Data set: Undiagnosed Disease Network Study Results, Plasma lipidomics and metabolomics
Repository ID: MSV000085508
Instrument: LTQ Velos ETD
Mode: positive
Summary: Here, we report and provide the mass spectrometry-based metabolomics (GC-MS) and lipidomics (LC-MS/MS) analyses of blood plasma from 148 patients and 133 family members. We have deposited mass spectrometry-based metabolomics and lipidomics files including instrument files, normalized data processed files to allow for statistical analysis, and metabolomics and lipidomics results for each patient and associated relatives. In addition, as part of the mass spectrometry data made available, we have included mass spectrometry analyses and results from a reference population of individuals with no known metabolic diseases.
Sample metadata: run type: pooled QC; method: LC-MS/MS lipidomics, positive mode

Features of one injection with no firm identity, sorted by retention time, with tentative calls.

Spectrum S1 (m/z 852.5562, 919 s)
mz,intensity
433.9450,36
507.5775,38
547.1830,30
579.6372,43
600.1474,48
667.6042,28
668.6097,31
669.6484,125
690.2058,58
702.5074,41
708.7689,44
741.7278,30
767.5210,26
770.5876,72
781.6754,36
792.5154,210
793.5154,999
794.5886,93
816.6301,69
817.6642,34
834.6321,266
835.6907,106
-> Tentative composition C43H83NO13P+. This ion alone may not settle the call.

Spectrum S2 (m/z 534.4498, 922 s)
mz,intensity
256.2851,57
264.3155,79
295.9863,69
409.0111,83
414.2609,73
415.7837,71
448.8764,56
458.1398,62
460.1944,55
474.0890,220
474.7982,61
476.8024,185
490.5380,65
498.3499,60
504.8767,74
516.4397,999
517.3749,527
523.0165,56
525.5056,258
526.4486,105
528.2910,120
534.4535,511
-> Tentative composition C33H60NO4+.

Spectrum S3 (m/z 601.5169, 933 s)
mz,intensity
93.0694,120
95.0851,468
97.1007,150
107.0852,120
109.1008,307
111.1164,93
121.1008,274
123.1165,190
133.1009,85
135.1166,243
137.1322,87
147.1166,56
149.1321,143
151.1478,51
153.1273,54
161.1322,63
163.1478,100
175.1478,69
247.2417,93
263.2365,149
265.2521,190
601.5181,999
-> C39H69O4+; most likely C39H70O5 as [M+H-H2O]+. No structure assigned. (p = 0.84).
Peaks: 93.0694 C7H9+ | 95.0851 C7H11+ | 97.1007 C7H13+ | 107.0852 C8H11+ | 109.1008 C8H13+ | 111.1164 C8H15+ | 121.1008 C9H13+ | 123.1165 C9H15+ | 133.1009 C10H13+ | 135.1166 C10H15+ | 137.1322 C10H17+ | 147.1166 C11H15+ | 149.1321 C11H17+ | 151.1478 C11H19+ | 153.1273 C10H17O+ | 161.1322 C12H17+ | 163.1478 C12H19+ | 175.1478 C13H19+ | 247.2417 C18H31+ | 263.2365 C18H31O+ | 265.2521 C18H33O+ | 601.5181 C39H69O4+ (precursor)

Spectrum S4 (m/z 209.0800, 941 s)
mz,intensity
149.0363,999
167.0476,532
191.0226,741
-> Tentative composition C11H13O4+. This scan alone may not settle the call. Much of the strong signal is not assigned to this ion.

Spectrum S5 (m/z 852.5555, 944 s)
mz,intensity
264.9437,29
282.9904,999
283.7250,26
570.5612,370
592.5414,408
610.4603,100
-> Tentative composition C48H79NNaO10+. This ion alone may not settle the call. Much of the strong signal is not assigned to this ion.

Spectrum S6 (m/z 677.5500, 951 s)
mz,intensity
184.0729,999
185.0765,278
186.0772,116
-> Reads as inorganic or metal-containing ion. This scan alone may not settle the call. (p = 0.73)

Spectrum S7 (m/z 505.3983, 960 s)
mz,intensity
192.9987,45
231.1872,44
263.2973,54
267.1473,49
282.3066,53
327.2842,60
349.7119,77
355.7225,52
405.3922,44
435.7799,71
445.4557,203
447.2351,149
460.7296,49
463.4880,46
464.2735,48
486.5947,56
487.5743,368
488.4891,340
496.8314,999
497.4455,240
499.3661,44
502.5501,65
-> Tentative composition C30H53N2O4+. This scan alone may not settle the call. Much of the strong signal is not assigned to this ion.

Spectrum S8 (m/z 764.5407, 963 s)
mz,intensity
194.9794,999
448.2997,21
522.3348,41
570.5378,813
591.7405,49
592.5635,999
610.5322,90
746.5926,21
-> Tentative composition C40H79NO10P+. (p = 0.72).
Peaks: 592.5635 C38H74NO3+ | 610.5322 C37H73NO3P+

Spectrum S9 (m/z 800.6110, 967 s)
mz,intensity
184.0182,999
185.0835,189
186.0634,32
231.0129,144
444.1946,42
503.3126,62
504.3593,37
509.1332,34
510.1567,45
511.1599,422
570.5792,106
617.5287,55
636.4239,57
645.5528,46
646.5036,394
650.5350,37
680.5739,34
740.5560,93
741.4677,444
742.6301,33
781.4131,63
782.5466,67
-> Tentative composition C45H87NO8P+. This scan alone may not settle the call. Much of the strong signal is not assigned to this ion.

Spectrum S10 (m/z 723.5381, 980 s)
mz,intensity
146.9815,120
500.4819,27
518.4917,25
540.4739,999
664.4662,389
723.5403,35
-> Tentatively the lipid SM 34:2;O2 (C39H77N2O6P, [M+Na]+). (p = 0.55).
Peaks: 146.9815 C2H5NaO4P+ | 540.4739 C34H63NNaO2+ | 664.4662 C36H68NNaO6P+ | 723.5403 C39H77N2NaO6P+ (precursor)

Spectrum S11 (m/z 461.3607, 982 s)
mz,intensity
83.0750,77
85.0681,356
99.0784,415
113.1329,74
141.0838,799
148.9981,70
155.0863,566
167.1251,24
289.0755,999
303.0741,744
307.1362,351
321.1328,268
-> Tentative composition C29H49O4+. This scan alone may not settle the call. Much of the strong signal is not assigned to this ion.

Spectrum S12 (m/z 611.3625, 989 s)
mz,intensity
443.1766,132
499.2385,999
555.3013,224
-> Tentative composition C40H52O3P+. Class: Benzene and substituted derivatives. (p = 0.66).
Peaks: 443.1766 C28H28O3P+ | 499.2385 C32H36O3P+ | 555.3013 C36H44O3P+
Possible structures for C40H51O3P [M+H]+ (probability): 10% CC(C)(C)c1ccc(OP(Oc2ccc(-c3ccccc3)cc2)Oc2ccc(C(C)(C)C)cc2C(C)(C)C)c(C(C)(C)C)c1 (in silico) | 90% none of these

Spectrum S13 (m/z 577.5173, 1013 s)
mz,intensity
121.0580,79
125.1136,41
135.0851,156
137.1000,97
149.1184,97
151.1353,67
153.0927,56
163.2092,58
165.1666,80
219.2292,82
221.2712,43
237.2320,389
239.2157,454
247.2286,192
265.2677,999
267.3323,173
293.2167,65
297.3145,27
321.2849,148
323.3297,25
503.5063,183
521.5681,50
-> Composition C37H69O4+; not identified further. This scan alone may not settle the call.

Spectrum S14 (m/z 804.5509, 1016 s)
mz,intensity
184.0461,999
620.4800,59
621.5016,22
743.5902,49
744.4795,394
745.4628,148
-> Tentative composition C46H79NO8P+. This scan alone may not settle the call.

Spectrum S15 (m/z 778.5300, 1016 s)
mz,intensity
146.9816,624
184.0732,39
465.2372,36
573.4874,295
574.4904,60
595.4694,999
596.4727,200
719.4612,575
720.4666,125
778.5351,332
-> Tentative composition C42H78NNaO8P+. Class: Glycerophospholipids. (p = 0.51).
Peaks: 146.9816 C2H5NaO4P+ | 573.4874 C37H65O4+ | 719.4612 C39H69NaO8P+ | 778.5351 C42H78NNaO8P+ (precursor)
